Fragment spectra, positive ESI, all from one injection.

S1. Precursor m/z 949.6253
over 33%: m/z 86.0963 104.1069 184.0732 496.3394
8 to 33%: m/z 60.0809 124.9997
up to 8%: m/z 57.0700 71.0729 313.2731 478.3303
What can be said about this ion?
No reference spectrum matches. Formula: undetermined. Low-mass fragments fit 104.1069 C5H14NO+, 86.0963 C5H12N+, 60.0809 C3H10N+. Commonly read as 104.1069 (choline), though other structures fit. Eluted at 7.6 min.

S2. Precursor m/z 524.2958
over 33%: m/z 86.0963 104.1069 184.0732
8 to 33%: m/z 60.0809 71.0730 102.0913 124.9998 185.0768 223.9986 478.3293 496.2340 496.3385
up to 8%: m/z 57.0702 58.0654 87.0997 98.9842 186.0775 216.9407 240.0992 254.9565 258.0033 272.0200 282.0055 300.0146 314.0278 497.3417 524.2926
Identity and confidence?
Tentatively the lipid PC 16:1;O (C24H46NO9P, [M+H]+). (p = 0.72). Eluted at 7.6 min.
Peak formulas, by exact mass: 58.0654 C3H8N+; 60.0809 C3H10N+; 86.0963 C5H12N+; 102.0913 C5H12NO+; 104.1069 C5H14NO+; 124.9998 C2H6O4P+; 184.0732 C5H15NO4P+; 524.2926 C24H47NO9P+ (precursor)

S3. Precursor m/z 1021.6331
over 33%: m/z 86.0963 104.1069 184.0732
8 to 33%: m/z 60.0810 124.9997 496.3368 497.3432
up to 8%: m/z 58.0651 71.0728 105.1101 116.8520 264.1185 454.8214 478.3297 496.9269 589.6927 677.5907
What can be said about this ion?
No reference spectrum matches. Formula: undetermined. Low-mass fragments fit 104.1069 C5H14NO+, 86.0963 C5H12N+, 60.0810 C3H10N+. Commonly read as 104.1069 (choline), though other structures fit. Eluted at 7.6 min.

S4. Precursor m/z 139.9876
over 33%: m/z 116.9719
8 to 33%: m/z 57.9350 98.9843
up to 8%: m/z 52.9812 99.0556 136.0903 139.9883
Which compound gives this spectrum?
Reads as inorganic or metal-containing ion. (p = 0.80). Eluted at 7.6 min.

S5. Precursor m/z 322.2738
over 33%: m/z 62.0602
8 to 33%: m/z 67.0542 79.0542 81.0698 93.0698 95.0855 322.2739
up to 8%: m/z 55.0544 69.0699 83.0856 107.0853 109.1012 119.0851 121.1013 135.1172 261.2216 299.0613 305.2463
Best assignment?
Tentatively the lipid NAE 18:3 (C20H35NO2, [M+H]+). (p = 0.96). Eluted at 7.6 min.
Peak formulas, by exact mass: 62.0602 C2H8NO+; 67.0542 C5H7+; 69.0699 C5H9+; 79.0542 C6H7+; 81.0698 C6H9+; 93.0698 C7H9+; 95.0855 C7H11+; 107.0853 C8H11+; 109.1012 C8H13+; 121.1013 C9H13+; 322.2739 C20H36NO2+ (precursor)

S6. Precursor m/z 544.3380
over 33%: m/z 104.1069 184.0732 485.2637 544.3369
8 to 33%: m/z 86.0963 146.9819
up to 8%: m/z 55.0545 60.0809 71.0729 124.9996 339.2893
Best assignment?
Likely formula C26H52NO7P ([M+Na]+, ion C26H52NNaO7P+). Class: Glycerophospholipids. (p = 0.81). Eluted at 7.7 min.
Peak formulas, by exact mass: 60.0809 C3H10N+; 86.0963 C5H12N+; 104.1069 C5H14NO+; 146.9819 C2H5NaO4P+; 485.2637 C23H43NaO7P+ (C3H9N lost); 544.3369 C26H52NNaO7P+ (precursor)

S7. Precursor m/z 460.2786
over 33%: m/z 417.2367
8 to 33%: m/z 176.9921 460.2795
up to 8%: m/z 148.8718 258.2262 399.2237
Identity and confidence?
Probably LPE O-16:1, C21H44NO6P, as [M+Na]+. (p = 0.73). Eluted at 7.7 min.
Peak formulas, by exact mass: 176.9921 C3H7NaO5P+; 417.2367 C19H39NaO6P+ (C2H5N lost); 460.2795 C21H44NNaO6P+ (precursor)

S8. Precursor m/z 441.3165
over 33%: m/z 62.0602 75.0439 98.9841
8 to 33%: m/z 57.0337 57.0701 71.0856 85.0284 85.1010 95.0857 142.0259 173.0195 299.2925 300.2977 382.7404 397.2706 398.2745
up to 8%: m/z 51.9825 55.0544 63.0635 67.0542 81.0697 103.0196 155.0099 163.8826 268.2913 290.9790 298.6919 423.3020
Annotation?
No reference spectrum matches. Formula: undetermined. Losses from the precursor: C2H8NO4P to 300.2977. Low-mass fragments fit 95.0857 C7H11+, 85.1010 C6H13+, 85.0284 C4H5O2+, 81.0697 C6H9+, 75.0439 C3H7O2+, 71.0856 C5H11+, 62.0602 C2H8NO+, 57.0701 C4H9+, 57.0337 C3H5O+. Eluted at 7.7 min.

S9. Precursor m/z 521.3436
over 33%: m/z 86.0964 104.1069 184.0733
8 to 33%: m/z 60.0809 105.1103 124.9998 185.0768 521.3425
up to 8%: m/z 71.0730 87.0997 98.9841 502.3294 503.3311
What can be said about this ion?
Probably LPC 18:2, C26H51NO7P, as [M]+. The selected precursor is its M+1 isotope peak. (p = 0.78). Eluted at 7.7 min.

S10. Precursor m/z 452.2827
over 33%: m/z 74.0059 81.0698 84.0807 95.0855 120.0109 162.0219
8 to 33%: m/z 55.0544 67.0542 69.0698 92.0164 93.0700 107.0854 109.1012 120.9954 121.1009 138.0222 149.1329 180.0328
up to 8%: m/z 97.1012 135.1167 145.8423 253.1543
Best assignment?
[M+H]+ of C25H41NO4S; best candidate, uncertain: CC(=O)NC(CS(=O)CC=C(C)CCC=C(C)CCC=C(C)CCC=C(C)C)C(=O)O. (p = 0.52). Eluted at 7.8 min.
Structure candidates for C25H41NO4S [M+H]+, most likely first: CC(=O)NC(CS(=O)CC=C(C)CCC=C(C)CCC=C(C)CCC=C(C)C)C(=O)O: 0.52; not listed: 0.48
Peak formulas, by exact mass: 55.0544 C4H7+; 67.0542 C5H7+; 69.0698 C5H9+; 74.0059 C2H4NS+; 81.0698 C6H9+; 84.0807 C5H10N+; 92.0164 C2H6NOS+; 93.0700 C7H9+; 95.0855 C7H11+; 97.1012 C7H13+; 107.0854 C8H11+; 109.1012 C8H13+; 120.0109 C3H6NO2S+; 120.9954 C3H5O3S+; 121.1009 C9H13+; 135.1167 C10H15+; 138.0222 C3H8NO3S+; 149.1329 C11H17+; 162.0219 C5H8NO3S+; 180.0328 C5H10NO4S+

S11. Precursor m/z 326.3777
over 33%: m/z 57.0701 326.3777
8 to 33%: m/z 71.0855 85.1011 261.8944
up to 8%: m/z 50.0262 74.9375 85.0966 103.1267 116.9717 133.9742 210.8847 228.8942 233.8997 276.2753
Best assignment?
Best ion formula, uncertain: C22H48N+. Class: Organonitrogen compounds. (p = 0.85). Eluted at 7.9 min.
Peak formulas, by exact mass: 57.0701 C4H9+; 71.0855 C5H11+; 85.1011 C6H13+; 326.3777 C22H48N+ (precursor)

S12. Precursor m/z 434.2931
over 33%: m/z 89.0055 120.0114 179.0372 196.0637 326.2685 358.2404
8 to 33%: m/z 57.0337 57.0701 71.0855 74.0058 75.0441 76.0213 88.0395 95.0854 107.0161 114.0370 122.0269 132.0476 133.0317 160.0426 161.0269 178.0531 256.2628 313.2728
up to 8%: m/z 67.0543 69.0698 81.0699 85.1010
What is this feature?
[M+H]+ of C22H43NO5S; a weak lead is CCCCCCCCCCCCCCCC(=O)NC(CSCC(O)CO)C(=O)O or something close to it. Class: Carboxylic acids and derivatives. (p = 0.51). Eluted at 7.9 min.
Structure candidates for C22H43NO5S [M+H]+, most likely first: CCCCCCCCCCCCCCCC(=O)NC(CSCC(O)CO)C(=O)O: 0.51; CCCCCCCCCCCCCCCC(=O)NC(CSC(CO)CO)C(=O)O: 0.09; not listed: 0.40
Peak formulas, by exact mass: 57.0337 C3H5O+; 57.0701 C4H9+; 67.0543 C5H7+; 69.0698 C5H9+; 71.0855 C5H11+; 74.0058 C2H4NS+; 75.0441 C3H7O2+; 76.0213 C2H6NS+; 81.0699 C6H9+; 85.1010 C6H13+; 88.0395 C3H6NO2+; 89.0055 C3H5OS+; 95.0854 C7H11+; 107.0161 C3H7O2S+; 114.0370 C5H8NS+; 120.0114 C3H6NO2S+; 122.0269 C3H8NO2S+; 132.0476 C5H10NOS+; 133.0317 C5H9O2S+; 160.0426 C6H10NO2S+; 161.0269 C6H9O3S+; 178.0531 C6H12NO3S+; 179.0372 C6H11O4S+; 196.0637 C6H14NO4S+; 256.2628 C16H34NO+; 313.2728 C19H37O3+; 326.2685 C19H36NO3+; 358.2404 C19H36NO3S+ (C3H8O2 lost)

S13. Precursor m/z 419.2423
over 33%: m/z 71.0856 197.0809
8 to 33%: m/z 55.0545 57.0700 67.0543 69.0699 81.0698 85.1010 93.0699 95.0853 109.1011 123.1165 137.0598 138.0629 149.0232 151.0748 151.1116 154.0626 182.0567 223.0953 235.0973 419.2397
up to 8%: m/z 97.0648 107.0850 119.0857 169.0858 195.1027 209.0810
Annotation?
Best ion formula, uncertain: C24H35O6+. (p = 0.71). Eluted at 7.9 min.
Peak formulas, by exact mass: 55.0545 C4H7+; 57.0700 C4H9+; 67.0543 C5H7+; 69.0699 C5H9+; 71.0856 C5H11+; 81.0698 C6H9+; 85.1010 C6H13+; 93.0699 C7H9+; 95.0853 C7H11+; 97.0648 C6H9O+; 107.0850 C8H11+; 109.1011 C8H13+; 119.0857 C9H11+; 123.1165 C9H15+; 137.0598 C8H9O2+; 149.0232 C8H5O3+; 151.0748 C9H11O2+; 151.1116 C10H15O+; 169.0858 C9H13O3+; 197.0809 C10H13O4+; 209.0810 C11H13O4+; 235.0973 C13H15O4+; 419.2397 C24H35O6+ (precursor)

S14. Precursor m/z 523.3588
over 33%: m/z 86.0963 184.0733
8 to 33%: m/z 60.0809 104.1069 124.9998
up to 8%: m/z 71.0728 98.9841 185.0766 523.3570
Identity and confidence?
Composition C26H53NO7P+; not identified further. Class: Glycerophospholipids. The selected precursor is its M+1 isotope peak. (p = 0.98). Eluted at 8.0 min.

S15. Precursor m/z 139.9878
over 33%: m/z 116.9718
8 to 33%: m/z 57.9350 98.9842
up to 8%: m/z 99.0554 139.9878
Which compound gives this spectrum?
Reads as inorganic or metal-containing ion. (p = 0.80). Eluted at 8.0 min.

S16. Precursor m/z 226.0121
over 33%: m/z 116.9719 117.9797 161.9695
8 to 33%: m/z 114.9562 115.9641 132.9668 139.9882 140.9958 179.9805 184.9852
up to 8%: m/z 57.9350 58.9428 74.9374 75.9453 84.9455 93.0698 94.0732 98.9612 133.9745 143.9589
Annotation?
Reads as inorganic or metal-containing ion. (p = 0.80). Eluted at 8.1 min.

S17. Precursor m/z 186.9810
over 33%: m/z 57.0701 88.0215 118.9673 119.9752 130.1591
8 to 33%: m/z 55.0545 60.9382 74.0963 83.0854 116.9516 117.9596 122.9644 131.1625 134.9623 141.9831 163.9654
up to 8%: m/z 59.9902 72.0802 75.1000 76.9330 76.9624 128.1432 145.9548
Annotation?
Reads as inorganic or metal-containing ion. (p = 0.80). Eluted at 8.1 min.

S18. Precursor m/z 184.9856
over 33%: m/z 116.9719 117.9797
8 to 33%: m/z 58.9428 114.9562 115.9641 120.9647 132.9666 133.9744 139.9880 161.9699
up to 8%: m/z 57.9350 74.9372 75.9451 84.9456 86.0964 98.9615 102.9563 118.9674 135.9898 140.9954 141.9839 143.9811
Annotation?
Reads as inorganic or metal-containing ion. (p = 0.80). Eluted at 8.1 min.

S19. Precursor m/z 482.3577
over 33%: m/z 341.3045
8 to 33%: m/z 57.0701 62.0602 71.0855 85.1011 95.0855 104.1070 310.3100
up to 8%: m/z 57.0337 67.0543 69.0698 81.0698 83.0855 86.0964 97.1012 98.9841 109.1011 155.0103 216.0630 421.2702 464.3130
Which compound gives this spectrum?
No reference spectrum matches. Tentative formulas, best first: C26H48N3O5+ (85% of fragment height). Low-mass fragments fit 104.1070 C5H14NO+, 95.0855 C7H11+, 85.1011 C6H13+, 81.0698 C6H9+, 71.0855 C5H11+, 62.0602 C2H8NO+, 57.0701 C4H9+. Eluted at 8.1 min.

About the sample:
Organism or sample type: Mus musculus
Instrument: Q Exactive
Preparation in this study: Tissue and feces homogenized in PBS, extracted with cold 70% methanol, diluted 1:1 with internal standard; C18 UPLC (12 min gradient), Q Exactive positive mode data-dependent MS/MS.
Material: feces
Extract: 70% methanol
Genotype: Baat knockout
Title: BAAT knockout mouse metabolome
Keywords: Mouse, bile acid, BAAT
